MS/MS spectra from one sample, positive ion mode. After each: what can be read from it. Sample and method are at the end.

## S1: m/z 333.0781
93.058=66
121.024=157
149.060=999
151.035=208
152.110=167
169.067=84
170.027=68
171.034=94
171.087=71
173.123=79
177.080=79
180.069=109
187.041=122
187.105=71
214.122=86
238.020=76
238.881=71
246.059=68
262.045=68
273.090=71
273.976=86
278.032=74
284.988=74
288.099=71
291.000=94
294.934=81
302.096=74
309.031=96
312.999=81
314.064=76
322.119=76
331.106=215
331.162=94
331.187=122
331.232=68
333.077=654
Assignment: Ion formula probably C17H15ClFN2O2+. It comes off at 32 s.
Fragment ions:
  m/z 149.060 C9H9O2+ (loss of C8H6ClFN2)
  m/z 177.080 C10H10FN2+ (loss of C7H5ClO2)
  m/z 187.041 C8H9ClFN2+ (loss of C9H6O2)
  m/z 333.077 C17H15ClFN2O2+ (precursor)
Ranked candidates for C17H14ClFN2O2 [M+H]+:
  CCOc1ccc(-c2nc(Cc3c(F)cccc3Cl)no2)cc1: 0.39
  other: 0.61

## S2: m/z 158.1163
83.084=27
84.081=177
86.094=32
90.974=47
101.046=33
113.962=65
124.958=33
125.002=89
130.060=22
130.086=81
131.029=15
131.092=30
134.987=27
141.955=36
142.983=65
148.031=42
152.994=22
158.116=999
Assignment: Ion C8H16NO2+, likely [M+H]+ of C8H15NO2; structure open. It comes off at 33 s.

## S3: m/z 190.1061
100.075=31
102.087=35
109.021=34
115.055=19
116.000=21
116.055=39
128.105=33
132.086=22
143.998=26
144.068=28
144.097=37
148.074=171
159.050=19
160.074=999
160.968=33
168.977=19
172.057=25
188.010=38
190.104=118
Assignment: Ion formula probably C8H16NO4+. This spectrum alone may not be enough to confirm it. It comes off at 46 s.

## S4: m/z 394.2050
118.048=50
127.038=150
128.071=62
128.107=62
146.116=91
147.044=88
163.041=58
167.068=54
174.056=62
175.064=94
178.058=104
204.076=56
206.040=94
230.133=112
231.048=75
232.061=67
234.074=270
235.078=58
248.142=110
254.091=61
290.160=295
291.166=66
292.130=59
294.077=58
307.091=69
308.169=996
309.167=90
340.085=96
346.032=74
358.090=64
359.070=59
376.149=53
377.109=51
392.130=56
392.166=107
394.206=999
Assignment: Small ions: 128.107 C7H14NO+, 128.071 C6H10NO2+. Formula: undetermined. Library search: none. It comes off at 75 s.

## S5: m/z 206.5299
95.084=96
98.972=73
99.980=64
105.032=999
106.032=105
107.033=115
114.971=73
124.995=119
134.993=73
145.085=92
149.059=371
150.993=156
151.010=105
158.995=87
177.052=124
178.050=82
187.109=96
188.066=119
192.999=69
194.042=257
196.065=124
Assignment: Formula: undetermined. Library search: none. It comes off at 95 s.

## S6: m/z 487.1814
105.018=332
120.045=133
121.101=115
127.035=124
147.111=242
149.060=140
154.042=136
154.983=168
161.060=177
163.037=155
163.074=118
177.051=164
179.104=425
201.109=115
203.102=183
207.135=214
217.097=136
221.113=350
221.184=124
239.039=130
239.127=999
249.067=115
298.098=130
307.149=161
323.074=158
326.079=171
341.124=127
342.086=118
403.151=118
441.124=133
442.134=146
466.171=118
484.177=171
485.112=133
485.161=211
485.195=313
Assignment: Mass differences fit C6H10O4 to 341.124. Small ions: 147.111 C6H15N2O2+, 121.101 C9H13+, 105.018 C3H5O4+. Formula: undetermined. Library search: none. It comes off at 108 s.

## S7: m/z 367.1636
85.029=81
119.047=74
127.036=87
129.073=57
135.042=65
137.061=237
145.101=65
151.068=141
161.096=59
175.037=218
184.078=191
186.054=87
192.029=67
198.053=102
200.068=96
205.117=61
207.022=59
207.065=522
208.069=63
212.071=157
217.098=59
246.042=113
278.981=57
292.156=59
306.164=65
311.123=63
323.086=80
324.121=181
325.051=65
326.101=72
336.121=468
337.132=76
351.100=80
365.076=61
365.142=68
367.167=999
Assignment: Mass differences fit CH5N to 336.121. Small ions: 145.101 C11H13+, 85.029 C4H5O2+. Formula: undetermined. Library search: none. It comes off at 133 s.

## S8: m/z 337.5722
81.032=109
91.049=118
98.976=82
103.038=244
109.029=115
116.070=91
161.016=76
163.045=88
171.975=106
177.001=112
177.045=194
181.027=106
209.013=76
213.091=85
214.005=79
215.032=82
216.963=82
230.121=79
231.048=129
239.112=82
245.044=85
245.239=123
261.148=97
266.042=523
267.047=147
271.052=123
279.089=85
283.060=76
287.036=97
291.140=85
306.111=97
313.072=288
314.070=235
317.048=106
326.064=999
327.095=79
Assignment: Small ions: 116.070 C5H10NO2+, 109.029 C6H5O2+, 103.038 C4H7O3+. Formula: undetermined. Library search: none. It comes off at 133 s.

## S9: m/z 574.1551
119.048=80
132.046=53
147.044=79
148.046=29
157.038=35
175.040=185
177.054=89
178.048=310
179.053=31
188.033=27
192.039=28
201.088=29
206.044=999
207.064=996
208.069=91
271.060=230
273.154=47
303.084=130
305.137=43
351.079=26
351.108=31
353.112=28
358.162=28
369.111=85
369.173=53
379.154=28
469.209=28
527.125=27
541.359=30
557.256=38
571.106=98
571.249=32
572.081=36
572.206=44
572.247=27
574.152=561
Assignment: Ion formula probably C27H28NO13+. It comes off at 164 s.
Fragment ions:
  m/z 119.048 C8H7O+
  m/z 177.054 C10H9O3+
  m/z 178.048 C9H8NO3+
  m/z 206.044 C10H8NO4+
  m/z 207.064 C11H11O4+
  m/z 303.084 C16H15O6+
  m/z 305.137 C17H21O5+
  m/z 369.111 C24H17O4+
  m/z 574.152 C27H28NO13+ (precursor)

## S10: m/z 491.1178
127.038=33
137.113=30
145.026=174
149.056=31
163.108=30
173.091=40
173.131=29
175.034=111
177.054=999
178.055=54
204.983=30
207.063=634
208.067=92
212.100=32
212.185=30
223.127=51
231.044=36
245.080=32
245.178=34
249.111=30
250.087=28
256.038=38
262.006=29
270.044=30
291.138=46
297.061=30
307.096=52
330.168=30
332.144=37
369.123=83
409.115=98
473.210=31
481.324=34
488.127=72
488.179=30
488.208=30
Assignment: Ion formula probably C23H23O12+. A better scan would help confirm this. It comes off at 174 s.
Fragment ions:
  m/z 145.026 C9H5O2+
  m/z 177.054 C10H9O3+
  m/z 207.063 C11H11O4+
  m/z 291.138 C20H19O2+ (loss of C3H4O10)
  m/z 307.096 C19H15O4+ (loss of C4H8O8)

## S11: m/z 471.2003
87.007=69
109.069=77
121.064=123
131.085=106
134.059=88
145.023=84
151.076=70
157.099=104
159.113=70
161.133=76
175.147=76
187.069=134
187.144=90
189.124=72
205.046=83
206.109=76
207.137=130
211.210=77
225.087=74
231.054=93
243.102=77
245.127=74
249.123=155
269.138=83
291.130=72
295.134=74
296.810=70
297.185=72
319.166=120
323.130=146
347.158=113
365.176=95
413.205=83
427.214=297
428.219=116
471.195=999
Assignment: Small ions: 131.085 C10H11+, 121.064 C8H9O+, 87.007 C3H3O3+. Formula: undetermined. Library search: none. It comes off at 180 s.

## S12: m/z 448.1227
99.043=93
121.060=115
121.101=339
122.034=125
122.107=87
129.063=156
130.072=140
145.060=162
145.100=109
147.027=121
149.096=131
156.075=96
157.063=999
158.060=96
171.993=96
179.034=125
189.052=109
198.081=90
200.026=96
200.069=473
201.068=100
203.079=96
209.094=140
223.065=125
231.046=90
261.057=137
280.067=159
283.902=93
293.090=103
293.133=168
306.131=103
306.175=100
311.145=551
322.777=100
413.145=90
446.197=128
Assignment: Small ions: 149.096 C10H13O+, 145.100 C11H13+, 121.101 C9H13+. Formula: undetermined. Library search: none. It comes off at 185 s.

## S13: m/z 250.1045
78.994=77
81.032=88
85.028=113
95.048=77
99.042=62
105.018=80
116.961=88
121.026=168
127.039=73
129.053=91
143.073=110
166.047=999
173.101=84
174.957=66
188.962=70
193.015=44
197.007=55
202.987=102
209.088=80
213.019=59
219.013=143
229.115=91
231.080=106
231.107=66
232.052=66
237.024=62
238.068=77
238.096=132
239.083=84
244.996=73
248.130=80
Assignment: Small ions: 173.101 C6H13N4O2+, 105.018 C3H5O4+, 85.028 C4H5O2+. Formula: undetermined. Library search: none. It comes off at 192 s.

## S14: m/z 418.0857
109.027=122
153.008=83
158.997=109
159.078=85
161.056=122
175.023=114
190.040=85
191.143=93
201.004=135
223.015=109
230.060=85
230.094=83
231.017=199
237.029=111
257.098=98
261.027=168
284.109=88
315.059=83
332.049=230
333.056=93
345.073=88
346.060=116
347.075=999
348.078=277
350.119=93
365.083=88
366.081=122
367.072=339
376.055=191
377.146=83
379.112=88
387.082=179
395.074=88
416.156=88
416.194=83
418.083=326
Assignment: Tentative formulas, best first: C19H20N3O4S2+, score 0.40. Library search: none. It comes off at 200 s.

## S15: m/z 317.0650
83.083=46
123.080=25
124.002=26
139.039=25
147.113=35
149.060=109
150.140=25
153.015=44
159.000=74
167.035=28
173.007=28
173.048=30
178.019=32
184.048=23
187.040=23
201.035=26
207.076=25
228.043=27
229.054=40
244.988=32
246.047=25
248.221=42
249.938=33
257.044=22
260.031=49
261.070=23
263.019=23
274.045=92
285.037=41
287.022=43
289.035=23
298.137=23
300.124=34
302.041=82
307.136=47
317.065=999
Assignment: Ion formula probably C16H13O7+. It comes off at 251 s.

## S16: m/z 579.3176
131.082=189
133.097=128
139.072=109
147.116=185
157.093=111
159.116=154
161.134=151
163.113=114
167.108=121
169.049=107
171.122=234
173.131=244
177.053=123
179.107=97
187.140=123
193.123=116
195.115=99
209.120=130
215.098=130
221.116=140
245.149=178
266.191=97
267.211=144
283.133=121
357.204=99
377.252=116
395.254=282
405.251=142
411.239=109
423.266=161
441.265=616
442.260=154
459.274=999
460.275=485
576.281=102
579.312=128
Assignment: Ion formula probably C31H47O10+. A better scan would help confirm this. It comes off at 256 s.
Fragment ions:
  m/z 147.116 C11H15+
  m/z 159.116 C12H15+
  m/z 169.049 C8H9O4+
  m/z 173.131 C13H17+
  m/z 177.053 C10H9O3+
  m/z 195.115 C15H15+
  m/z 221.116 C13H17O3+
  m/z 357.204 C22H29O4+
  m/z 377.252 C19H37O7+
  m/z 395.254 C26H35O3+ (loss of C5H12O7)
  m/z 441.265 C20H41O10+ (loss of C11H6)
  m/z 459.274 C27H39O6+ (loss of C4H8O4)
  m/z 579.312 C31H47O10+ (precursor)

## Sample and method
Source: Citrus sinensis
MS platform: maXis 4G
Preparation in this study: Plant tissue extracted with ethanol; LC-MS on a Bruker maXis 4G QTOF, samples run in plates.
Genotype: rootstock: Cleopatra Mandarin
Material: Roots
Strain: Temple
Hlb disease rating: 3.5
Study: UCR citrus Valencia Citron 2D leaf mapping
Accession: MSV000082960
